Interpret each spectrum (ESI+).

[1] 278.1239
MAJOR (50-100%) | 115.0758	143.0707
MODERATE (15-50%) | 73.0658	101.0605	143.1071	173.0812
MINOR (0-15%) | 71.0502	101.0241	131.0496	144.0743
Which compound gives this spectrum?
Formula candidates: C11H20NO7+ (score 0.68, explains 91%). The first would be C11H19NO7 as [M+H]+. Under C11H20NO7+: peaks explained: 173.0812 C8H13O4+, 143.1071 C8H15O2+, 131.0496 C9H7O+, 115.0758 C6H11O2+, 101.0605 C5H9O2+, 101.0241 C4H5O3+, 73.0658 C4H9O+, 71.0502 C4H7O+. Observed at 4.9 min.

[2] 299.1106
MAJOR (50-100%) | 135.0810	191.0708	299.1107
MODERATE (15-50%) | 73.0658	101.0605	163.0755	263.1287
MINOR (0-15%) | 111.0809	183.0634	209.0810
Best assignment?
Low-mass fragments fit 101.0605 C5H9O2+, 73.0658 C4H9O+. Observed at 5.0 min.

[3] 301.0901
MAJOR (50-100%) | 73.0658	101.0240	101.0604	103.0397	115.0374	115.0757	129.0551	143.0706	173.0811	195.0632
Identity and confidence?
Low-mass fragments fit 103.0397 C4H7O3+, 101.0604 C5H9O2+, 101.0240 C4H5O3+, 73.0658 C4H9O+. Observed at 4.4 min.

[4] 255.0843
MAJOR (50-100%) | 115.0758 [C6H11O2+]	141.0161 [C4H6NaO4+]
MODERATE (15-50%) | 97.0655 [C6H9O+]	155.0680 [C6H12NaO3+]	255.0836 [C10H16NaO6+ precursor]
MINOR (0-15%) | 73.0658 [C4H9O+]	101.0604 [C5H9O2+]	116.0791	131.0343 [C5H7O4+]	143.0707
Best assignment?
Best ion formula, uncertain: C10H16NaO6+. Observed at 5.2 min.
Candidates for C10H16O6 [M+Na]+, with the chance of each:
  6-(3-carboxypropanoyloxy)hexanoic acid, O=C(O)CCCCCOC(=O)CCC(=O)O (0.22)
  other (0.78)

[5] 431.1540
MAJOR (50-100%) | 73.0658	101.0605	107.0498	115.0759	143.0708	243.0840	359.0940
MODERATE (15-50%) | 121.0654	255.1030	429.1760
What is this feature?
Precursor loses C12H20O10 to 107.0498. Low-mass fragments fit 101.0605 C5H9O2+, 73.0658 C4H9O+. Observed at 4.5 min.

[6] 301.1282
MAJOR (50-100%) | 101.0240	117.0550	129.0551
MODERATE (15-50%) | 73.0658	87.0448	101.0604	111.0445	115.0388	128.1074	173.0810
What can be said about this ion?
Low-mass fragments fit 117.0550 C5H9O3+, 115.0388 C5H7O3+, 101.0604 C5H9O2+, 101.0240 C4H5O3+, 87.0448 C4H7O2+, 73.0658 C4H9O+. Observed at 4.3 min.

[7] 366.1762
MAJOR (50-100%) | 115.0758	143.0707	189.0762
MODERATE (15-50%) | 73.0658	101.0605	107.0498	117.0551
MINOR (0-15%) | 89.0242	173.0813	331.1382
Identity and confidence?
Low-mass fragments fit 117.0551 C5H9O3+, 101.0605 C5H9O2+, 89.0242 C3H5O3+, 73.0658 C4H9O+. Observed at 5.1 min.

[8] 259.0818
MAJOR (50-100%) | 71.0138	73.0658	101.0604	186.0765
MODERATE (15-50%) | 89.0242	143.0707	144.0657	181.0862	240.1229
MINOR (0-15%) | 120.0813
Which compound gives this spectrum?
Formula candidates: C12H11N4O3+ (score 0.15, explains 78%). Low-mass fragments fit 120.0813 C8H10N+, 101.0604 C5H9O2+, 89.0242 C3H5O3+, 73.0658 C4H9O+, 71.0138 C3H3O2+. Observed at 4.4 min.

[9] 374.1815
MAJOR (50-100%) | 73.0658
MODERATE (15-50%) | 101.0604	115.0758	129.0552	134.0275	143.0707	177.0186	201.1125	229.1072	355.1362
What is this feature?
Formula candidates: C17H28NO8+ (score 0.57, explains 87%). Under C17H28NO8+: fragments: 229.1072 C11H17O5+, 201.1125 C10H17O4+, 177.0186 C9H5O4+, 129.0552 C6H9O3+, 115.0758 C6H11O2+, 101.0604 C5H9O2+, 73.0658 C4H9O+. Observed at 5.1 min.

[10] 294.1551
MAJOR (50-100%) | 105.0706 [C8H9+]	117.0550 [C5H9O3+]	143.0706
MODERATE (15-50%) | 135.0656 [C5H11O4+]	277.1072
MINOR (0-15%) | 57.0346 [C3H5O+]	115.0757 [C6H11O2+]	121.0288 [C7H5O2+]	203.0708	255.1202
Annotation?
Best ion formula, uncertain: C12H24NO7+. Another ion of the same compound would help confirm this. Observed at 5.1 min.

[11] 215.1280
MAJOR (50-100%) | 101.0604 [C5H9O2+]	115.0758 [C6H11O2+]
MODERATE (15-50%) | 73.0658 [C4H9O+]	129.0551 [C6H9O3+ loss of C5H10O]
MINOR (0-15%) | 87.0449 [C4H7O2+]	111.0445 [C6H7O2+]	115.0395 [C5H7O3+]	117.0550 [C5H9O3+ loss of C6H10O]	145.0498 [C6H9O4+ loss of C5H10]	155.0704 [C8H11O3+ loss of C3H8O]
Annotation?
Best ion formula, uncertain: C11H19O4+. Observed at 5.2 min.

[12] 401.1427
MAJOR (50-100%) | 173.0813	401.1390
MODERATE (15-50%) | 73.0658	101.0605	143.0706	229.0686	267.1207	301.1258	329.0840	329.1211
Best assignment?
Low-mass fragments fit 101.0605 C5H9O2+, 73.0658 C4H9O+. Observed at 4.4 min.

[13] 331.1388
MAJOR (50-100%) | 73.0658 [C4H9O+]	105.0706 [C8H9+]	143.0707
MODERATE (15-50%) | 101.0605 [C5H9O2+]	115.0758 [C6H11O2+]	171.0654 [C8H11O4+]	191.9872	277.1072 [C15H17O5+ loss of 3 H2O]
MINOR (0-15%) | 209.9974	313.1281 [C15H21O7+ loss of H2O]
What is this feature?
Best ion formula, uncertain: C15H23O8+. A better scan would help confirm this. Observed at 5.1 min.

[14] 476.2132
MAJOR (50-100%) | 107.0498 [C7H7O+]	151.0392 [C8H7O3+]
MODERATE (15-50%) | 73.0658 [C4H9O+]	115.0757 [C6H11O2+]
MINOR (0-15%) | 101.0604 [C5H9O2+]	117.0550 [C5H9O3+]	123.0445 [C7H7O2+]	143.0709	145.0498 [C6H9O4+]	251.0899
What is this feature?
Best ion formula, uncertain: C21H34NO11+. Observed at 4.4 min.

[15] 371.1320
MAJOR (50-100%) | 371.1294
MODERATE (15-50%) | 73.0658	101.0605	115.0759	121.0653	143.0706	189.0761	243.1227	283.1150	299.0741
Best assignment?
Low-mass fragments fit 101.0605 C5H9O2+, 73.0658 C4H9O+. Observed at 4.3 min.

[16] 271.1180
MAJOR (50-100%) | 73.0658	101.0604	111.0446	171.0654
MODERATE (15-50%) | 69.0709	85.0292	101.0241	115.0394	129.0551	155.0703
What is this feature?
Formula candidates: C13H19O6+ (score 0.75, explains 89%). The first would be C13H18O6 as [M+H]+. Under C13H19O6+: fragments: 171.0654 C8H11O4+, 155.0703 C8H11O3+, 129.0551 C6H9O3+, 115.0394 C5H7O3+, 111.0446 C6H7O2+, 101.0604 C5H9O2+, 101.0241 C4H5O3+, 85.0292 C4H5O2+, 73.0658 C4H9O+, 69.0709 C5H9+. Observed at 5.8 min.

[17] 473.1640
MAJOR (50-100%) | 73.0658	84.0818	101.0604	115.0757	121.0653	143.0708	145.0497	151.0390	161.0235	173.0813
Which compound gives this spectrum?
Low-mass fragments fit 101.0604 C5H9O2+, 84.0818 C5H10N+, 73.0658 C4H9O+. Often a marker: 84.0818 (lysine or pipecolate immonium); isomers are possible. Observed at 4.4 min.

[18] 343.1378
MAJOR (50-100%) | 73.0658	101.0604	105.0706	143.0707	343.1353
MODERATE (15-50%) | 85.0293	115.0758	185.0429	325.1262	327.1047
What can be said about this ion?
Formula candidates: C14H24NaO8+ (score 0.40, explains 100%). Low-mass fragments fit 105.0706 C8H9+, 101.0604 C5H9O2+, 85.0293 C4H5O2+, 73.0658 C4H9O+. Observed at 5.9 min.

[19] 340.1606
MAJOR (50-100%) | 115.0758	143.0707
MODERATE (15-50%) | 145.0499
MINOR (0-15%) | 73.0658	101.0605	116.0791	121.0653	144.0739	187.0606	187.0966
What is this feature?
Formula candidates: C13H26NO9+ (score 0.58, explains 84%). The first would be C13H22O9 as [M+NH4]+. Under C13H26NO9+: fragment formulas: 187.0966 C9H15O4+, 187.0606 C8H11O5+, 145.0499 C6H9O4+, 121.0653 C8H9O+, 115.0758 C6H11O2+, 101.0605 C5H9O2+, 73.0658 C4H9O+. Observed at 5.1 min.

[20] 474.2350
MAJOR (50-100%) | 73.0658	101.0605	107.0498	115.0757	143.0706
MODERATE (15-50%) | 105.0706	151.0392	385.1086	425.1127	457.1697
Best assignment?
Formula candidates: C22H36NO10+ (score 0.12, explains 73%). Low-mass fragments fit 107.0498 C7H7O+, 105.0706 C8H9+, 101.0605 C5H9O2+, 73.0658 C4H9O+. Observed at 5.7 min.

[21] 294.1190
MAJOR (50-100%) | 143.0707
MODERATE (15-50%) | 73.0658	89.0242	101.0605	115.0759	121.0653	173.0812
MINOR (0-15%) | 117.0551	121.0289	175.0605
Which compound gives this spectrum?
Formula candidates: C11H20NO8+ (score 0.73, explains 97%). The first would be C11H19NO8 as [M+H]+. Under C11H20NO8+: main product ions: 175.0605 C7H11O5+, 173.0812 C8H13O4+, 121.0653 C8H9O+, 121.0289 C7H5O2+, 117.0551 C5H9O3+, 115.0759 C6H11O2+, 101.0605 C5H9O2+, 89.0242 C3H5O3+, 73.0658 C4H9O+. Observed at 4.5 min.

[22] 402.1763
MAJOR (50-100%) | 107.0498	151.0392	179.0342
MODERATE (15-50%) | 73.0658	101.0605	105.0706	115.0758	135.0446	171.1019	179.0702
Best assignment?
Low-mass fragments fit 107.0498 C7H7O+, 105.0706 C8H9+, 101.0605 C5H9O2+, 73.0658 C4H9O+. Observed at 5.9 min.

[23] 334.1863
MAJOR (50-100%) | 143.0706
MODERATE (15-50%) | 73.0658 [C4H9O+]	101.0605 [C5H9O2+]	115.0758 [C6H11O2+]	129.0551 [C6H9O3+]	146.0270	173.0813 [C8H13O4+]	191.9871	201.1125 [C10H17O4+]
MINOR (0-15%) | 209.9974
Annotation?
Best ion formula, uncertain: C15H28NO7+. Observed at 5.1 min.

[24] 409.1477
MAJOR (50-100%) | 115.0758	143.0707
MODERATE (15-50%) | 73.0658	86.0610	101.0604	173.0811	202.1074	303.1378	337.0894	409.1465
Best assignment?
Low-mass fragments fit 101.0604 C5H9O2+, 86.0610 C4H8NO+, 73.0658 C4H9O+. Observed at 4.5 min.

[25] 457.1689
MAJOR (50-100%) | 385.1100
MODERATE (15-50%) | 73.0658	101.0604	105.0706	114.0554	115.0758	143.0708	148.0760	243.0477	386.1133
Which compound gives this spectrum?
Low-mass fragments fit 114.0554 C5H8NO2+, 105.0706 C8H9+, 101.0604 C5H9O2+, 73.0658 C4H9O+. Observed at 5.9 min.

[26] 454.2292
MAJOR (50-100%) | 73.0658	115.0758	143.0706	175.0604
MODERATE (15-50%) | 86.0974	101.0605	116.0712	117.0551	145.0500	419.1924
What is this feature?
Precursor loses H2O + NH3 to 419.1924. Low-mass fragments fit 117.0551 C5H9O3+, 116.0712 C5H10NO2+, 101.0605 C5H9O2+, 86.0974 C5H12N+, 73.0658 C4H9O+. Often a marker: 86.0974 (leucine or isoleucine immonium); isomers are possible. Observed at 4.5 min.

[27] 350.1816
MAJOR (50-100%) | 143.0707	175.0604 [C7H11O5+]
MODERATE (15-50%) | 73.0658 [C4H9O+]	93.0554 [C3H9O3+]	101.0241 [C4H5O3+]	101.0604 [C5H9O2+]	115.0758 [C6H11O2+]	117.0550 [C5H9O3+]	129.0551 [C6H9O3+]	173.0811 [C8H13O4+]
Which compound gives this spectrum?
Best ion formula, uncertain: C15H28NO8+. Observed at 4.5 min.

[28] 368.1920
MAJOR (50-100%) | 143.0706
MODERATE (15-50%) | 73.0658 [C4H9O+]	101.0604 [C5H9O2+]	115.0758 [C6H11O2+]	117.0550 [C5H9O3+]	145.0500 [C6H9O4+]	145.0861 [C7H13O3+]
MINOR (0-15%) | 129.0551 [C6H9O3+]	144.0739	189.0763 [C8H13O5+]
What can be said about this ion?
Best ion formula, uncertain: C15H30NO9+. Another ion of the same compound would help confirm this. Observed at 4.3 min.

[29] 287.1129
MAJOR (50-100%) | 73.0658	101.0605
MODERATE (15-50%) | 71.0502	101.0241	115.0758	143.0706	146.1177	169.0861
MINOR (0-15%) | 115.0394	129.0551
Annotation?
Formula candidates: C14H15N4O3+ (score 0.17, explains 96%). Low-mass fragments fit 115.0394 C5H7O3+, 101.0605 C5H9O2+, 101.0241 C4H5O3+, 73.0658 C4H9O+, 71.0502 C4H7O+. Observed at 5.9 min.

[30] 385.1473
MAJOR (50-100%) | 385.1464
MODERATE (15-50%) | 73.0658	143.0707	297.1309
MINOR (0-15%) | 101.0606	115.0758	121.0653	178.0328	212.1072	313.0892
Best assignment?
Low-mass fragments fit 101.0606 C5H9O2+, 73.0658 C4H9O+. Observed at 5.1 min.

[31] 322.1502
MAJOR (50-100%) | 143.0707
MODERATE (15-50%) | 115.0758 [C6H11O2+]
MINOR (0-15%) | 73.0658 [C4H9O+]	101.0605 [C5H9O2+]	107.0498 [C7H7O+]	144.0741	145.0499 [C6H9O4+]	151.0392 [C8H7O3+]	171.1018 [C9H15O3+]	197.0813 [C10H13O4+]
What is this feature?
Best ion formula, uncertain: C13H24NO8+. Observed at 5.2 min.

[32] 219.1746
MAJOR (50-100%) | 219.1746 [C15H23O+ precursor]
MODERATE (15-50%) | 73.0658 [C4H9O+]	121.0289	205.1591 [C14H21O+ loss of CH2]
MINOR (0-15%) | 57.0346 [C3H5O+]	91.0552 [C7H7+]	101.0605	115.0758	117.0549	129.0551
Annotation?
Best ion formula, uncertain: C15H23O+. A better scan would help confirm this. Observed at 5.2 min.

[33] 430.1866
MAJOR (50-100%) | 255.1017 [C16H15O3+]
MODERATE (15-50%) | 227.1069 [C15H15O2+]	256.1051	287.1282 [C17H19O4+]
MINOR (0-15%) | 73.0658 [C4H9O+]	101.0605 [C5H9O2+]	143.0707	170.0451 [C7H8NO4+]	199.1118 [C14H15O+]	352.1548 [C21H22NO4+ loss of C2H6O3]
Best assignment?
C23H28NO7+; most likely C23H27NO7 as [M+H]+. No structure assigned. Observed at 5.1 min.

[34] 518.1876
MAJOR (50-100%) | 107.0498 [C7H7O+]	143.0706	161.0236 [C9H5O3+]
MODERATE (15-50%) | 73.0658 [C4H9O+]	101.0603 [C5H9O2+]	115.0757 [C6H11O2+]	145.0499 [C6H9O4+]	151.0392 [C8H7O3+]	197.0811 [C10H13O4+]	255.1015 [C16H15O3+]
What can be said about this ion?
Best ion formula, uncertain: C22H32NO13+. Observed at 5.2 min.

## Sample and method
Organism: Fusarium fujikuroi
Acquired on: Q Exactive
Medium: high-nitrogen ICI medium (60 mM NH4NO3)
Material: culture extract
Treatment: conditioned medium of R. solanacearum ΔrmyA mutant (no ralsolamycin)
Project: Fusarium
